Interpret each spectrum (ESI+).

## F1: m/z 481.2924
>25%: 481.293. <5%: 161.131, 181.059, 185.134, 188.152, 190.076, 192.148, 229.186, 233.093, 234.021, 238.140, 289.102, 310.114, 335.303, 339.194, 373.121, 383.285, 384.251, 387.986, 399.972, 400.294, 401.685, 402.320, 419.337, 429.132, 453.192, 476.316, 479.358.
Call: Ion formula probably C28H42NaO5+. Another ion of the same compound would help confirm this. It comes off at 6.2 min.

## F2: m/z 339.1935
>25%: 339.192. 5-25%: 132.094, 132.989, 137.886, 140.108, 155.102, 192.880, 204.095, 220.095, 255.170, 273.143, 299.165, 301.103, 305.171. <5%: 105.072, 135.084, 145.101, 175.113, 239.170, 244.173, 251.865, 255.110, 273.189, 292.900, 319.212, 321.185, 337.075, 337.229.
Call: Ion formula probably C20H28NaO3+. Another ion of the same compound would help confirm this. It comes off at 4.9 min.

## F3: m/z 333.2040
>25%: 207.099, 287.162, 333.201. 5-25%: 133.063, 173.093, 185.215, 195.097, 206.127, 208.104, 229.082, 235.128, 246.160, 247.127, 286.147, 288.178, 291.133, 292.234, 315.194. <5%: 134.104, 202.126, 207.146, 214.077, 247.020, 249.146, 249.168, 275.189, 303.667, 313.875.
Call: C18H30NaO4+; most likely C18H30O4 as [M+Na]+. No structure assigned. It comes off at 5.2 min.
Peak assignments: 173.093 C10H14NaO+ | 207.099 C10H16NaO3+ | 235.128 C12H20NaO3+ (C6H10O lost) | 287.162 C16H24NaO3+ (C2H6O lost) | 315.194 C18H28NaO3+ (H2O lost) | 333.201 C18H30NaO4+ precursor

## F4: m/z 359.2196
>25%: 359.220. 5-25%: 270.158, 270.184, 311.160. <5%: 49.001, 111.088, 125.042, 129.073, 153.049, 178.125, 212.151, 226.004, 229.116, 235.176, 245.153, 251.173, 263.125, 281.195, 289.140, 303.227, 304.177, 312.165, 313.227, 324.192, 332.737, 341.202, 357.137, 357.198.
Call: Ion formula probably C20H32NaO4+. This scan alone may not settle the call. It comes off at 5.3 min.

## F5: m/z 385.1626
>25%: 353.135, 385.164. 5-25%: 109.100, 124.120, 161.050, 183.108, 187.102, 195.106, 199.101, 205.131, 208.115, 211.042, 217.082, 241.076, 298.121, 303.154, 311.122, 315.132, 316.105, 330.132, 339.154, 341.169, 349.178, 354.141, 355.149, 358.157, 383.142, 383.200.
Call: Ion formula probably C20H26NaO6+. It comes off at 2.9 min.

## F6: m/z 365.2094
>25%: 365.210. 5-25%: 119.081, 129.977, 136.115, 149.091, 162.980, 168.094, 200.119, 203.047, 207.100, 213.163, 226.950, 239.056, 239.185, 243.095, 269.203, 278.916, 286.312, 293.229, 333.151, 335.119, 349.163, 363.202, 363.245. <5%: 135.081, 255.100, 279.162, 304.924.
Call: Ion formula probably C22H30NaO3+. Another ion of the same compound would help confirm this. It comes off at 5.8 min.

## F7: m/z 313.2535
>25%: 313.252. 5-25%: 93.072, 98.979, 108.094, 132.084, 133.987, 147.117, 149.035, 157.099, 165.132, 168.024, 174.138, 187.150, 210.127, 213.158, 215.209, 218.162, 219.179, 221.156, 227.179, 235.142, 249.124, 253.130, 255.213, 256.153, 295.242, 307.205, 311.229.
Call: Ion formula probably C22H33O+. It comes off at 6.2 min.

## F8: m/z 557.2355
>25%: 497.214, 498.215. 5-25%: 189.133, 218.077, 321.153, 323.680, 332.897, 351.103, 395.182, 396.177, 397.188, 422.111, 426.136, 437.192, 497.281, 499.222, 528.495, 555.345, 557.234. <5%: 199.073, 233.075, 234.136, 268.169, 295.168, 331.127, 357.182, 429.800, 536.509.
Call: Ion formula probably C28H38NaO10+. It comes off at 4.0 min.
Peak assignments: 331.127 C20H20NaO3+ | 395.182 C22H28NaO5+ | 397.188 C20H29O8+ | 497.214 C26H34NaO8+ (C2H4O2 lost) | 557.234 C28H38NaO10+ precursor
Chance of each structure for C28H38O10 [M+Na]+: Taxin B, CC(=O)OC1CC2C(OC(C)=O)C=C3CC(C)(C(=O)C(OC(C)=O)C(=C1C)C2(C)C)C(OC(C)=O)CC3O 0.19 | not listed 0.81

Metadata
Source: Cyanobacteria
Instrument: maXis
Preparation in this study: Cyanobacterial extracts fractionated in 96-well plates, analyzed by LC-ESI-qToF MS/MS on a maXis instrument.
Method: LC-ESI-qToF MS/MS, maXis
Dataset: Cyanobacteria
